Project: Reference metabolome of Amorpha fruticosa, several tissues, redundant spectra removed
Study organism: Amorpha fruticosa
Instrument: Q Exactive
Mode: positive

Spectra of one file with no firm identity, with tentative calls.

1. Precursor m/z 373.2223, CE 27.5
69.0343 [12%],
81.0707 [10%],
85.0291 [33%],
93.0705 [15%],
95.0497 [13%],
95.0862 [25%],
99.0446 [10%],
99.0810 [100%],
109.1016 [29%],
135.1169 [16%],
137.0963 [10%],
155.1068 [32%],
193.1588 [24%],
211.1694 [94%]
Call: Ion C19H33O7+, likely [M+H]+ of C19H32O7; structure open.
Peak formulas, by exact mass: 211.1694: C13H23O2+; 193.1588: C13H21O+; 155.1068: C9H15O2+; 137.0963: C9H13O+; 135.1169: C10H15+; 109.1016: C8H13+; 99.0810: C6H11O+; 99.0446: C5H7O2+; 95.0862: C7H11+; 95.0497: C6H7O+; 93.0705: C7H9+; 85.0291: C4H5O2+; 81.0707: C6H9+; 69.0343: C4H5O+

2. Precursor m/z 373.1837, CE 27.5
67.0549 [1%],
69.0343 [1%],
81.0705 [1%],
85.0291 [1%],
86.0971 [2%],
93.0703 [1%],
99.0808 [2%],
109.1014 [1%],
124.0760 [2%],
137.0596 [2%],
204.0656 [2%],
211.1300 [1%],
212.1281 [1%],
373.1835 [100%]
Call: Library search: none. No formula scored well. Precursor loses C6H10O5 to 211.1300. Low-mass fragments fit 124.0760 C7H10NO+, 109.1014 C8H13+, 99.0808 C6H11O+, 93.0703 C7H9+.

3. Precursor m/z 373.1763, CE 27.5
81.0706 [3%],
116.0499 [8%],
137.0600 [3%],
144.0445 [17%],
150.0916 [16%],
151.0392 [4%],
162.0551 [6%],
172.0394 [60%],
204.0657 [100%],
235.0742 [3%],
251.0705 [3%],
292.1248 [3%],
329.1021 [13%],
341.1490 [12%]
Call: Ion formula probably C20H25N2O5+.
Peak formulas, by exact mass: 341.1490: C19H21N2O4+ (loss of CH4O); 204.0657: C11H10NO3+; 172.0394: C10H6NO2+; 162.0551: C9H8NO2+; 151.0392: C8H7O3+; 150.0916: C9H12NO+; 144.0445: C9H6NO+; 116.0499: C8H6N+

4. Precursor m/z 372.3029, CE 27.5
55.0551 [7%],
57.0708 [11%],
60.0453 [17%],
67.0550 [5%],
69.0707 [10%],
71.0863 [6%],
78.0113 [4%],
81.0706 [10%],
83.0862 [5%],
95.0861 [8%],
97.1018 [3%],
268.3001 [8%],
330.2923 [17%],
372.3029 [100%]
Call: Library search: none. No formula scored well. Precursor loses C2H2O to 330.2923. Low-mass fragments fit 97.1018 C7H13+, 95.0861 C7H11+.

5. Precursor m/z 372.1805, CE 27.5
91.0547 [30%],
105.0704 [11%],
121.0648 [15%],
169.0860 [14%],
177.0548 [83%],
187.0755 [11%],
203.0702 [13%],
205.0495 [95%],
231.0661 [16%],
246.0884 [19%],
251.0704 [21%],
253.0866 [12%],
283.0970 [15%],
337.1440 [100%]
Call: Ion formula probably C21H26NO5+.
Peak formulas, by exact mass: 337.1440: C21H21O4+ (loss of H2O + NH3); 283.0970: C17H15O4+ (loss of C4H11NO); 253.0866: C16H13O3+; 246.0884: C14H14O4+•; 231.0661: C13H11O4+; 205.0495: C11H9O4+; 203.0702: C12H11O3+; 187.0755: C12H11O2+; 177.0548: C10H9O3+; 169.0860: C9H13O3+; 121.0648: C8H9O+; 105.0704: C8H9+; 91.0547: C7H7+

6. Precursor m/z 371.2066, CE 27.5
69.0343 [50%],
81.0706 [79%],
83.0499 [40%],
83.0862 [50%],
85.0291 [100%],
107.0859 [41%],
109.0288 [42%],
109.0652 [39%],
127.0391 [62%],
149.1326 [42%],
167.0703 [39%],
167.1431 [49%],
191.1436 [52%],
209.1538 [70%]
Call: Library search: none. No formula scored well. Precursor loses C6H10O5 to 209.1538, C6H12O6 to 191.1436. Low-mass fragments fit 167.1431 C11H19O+, 149.1326 C11H17+, 127.0391 C6H7O3+, 109.0652 C7H9O+, 109.0288 C6H5O2+, 107.0859 C8H11+.

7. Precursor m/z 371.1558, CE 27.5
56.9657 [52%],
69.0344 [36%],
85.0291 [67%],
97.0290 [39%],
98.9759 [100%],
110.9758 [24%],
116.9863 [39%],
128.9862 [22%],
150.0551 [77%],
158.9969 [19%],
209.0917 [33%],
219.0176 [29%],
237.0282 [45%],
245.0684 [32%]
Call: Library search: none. No formula scored well. Low-mass fragments fit 97.0290 C5H5O2+.

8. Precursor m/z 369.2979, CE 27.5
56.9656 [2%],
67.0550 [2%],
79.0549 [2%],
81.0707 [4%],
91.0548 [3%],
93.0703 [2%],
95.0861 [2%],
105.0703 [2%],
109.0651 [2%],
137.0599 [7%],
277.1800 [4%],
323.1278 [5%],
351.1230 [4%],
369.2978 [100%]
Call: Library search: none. No formula scored well. Low-mass fragments fit 137.0599 C8H9O2+, 109.0651 C7H9O+, 105.0703 C8H9+, 95.0861 C7H11+, 93.0703 C7H9+, 91.0548 C7H7+.
